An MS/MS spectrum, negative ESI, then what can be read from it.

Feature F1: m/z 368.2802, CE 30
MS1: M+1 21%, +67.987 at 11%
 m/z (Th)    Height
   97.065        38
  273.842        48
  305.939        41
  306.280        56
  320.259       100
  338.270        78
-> A weak lead: FA 18:1 amide of serine, C21H39NO4, [M-H]-. RT = 4.2 min.
Peak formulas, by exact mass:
  97.065 = C6H9O-
  306.280 = C20H36NO-
  320.259 = C20H34NO2-
  338.270 = C20H36NO3-

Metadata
Source: Helicoverpa armigera
Instrument: Thermo Fusion Tribrid Orbitrap
Medium: artificial diet
Treatment: artificial diet (control)
Method: negative mode
Material: whole larvae
Time: early response (0.5-6 h)
Run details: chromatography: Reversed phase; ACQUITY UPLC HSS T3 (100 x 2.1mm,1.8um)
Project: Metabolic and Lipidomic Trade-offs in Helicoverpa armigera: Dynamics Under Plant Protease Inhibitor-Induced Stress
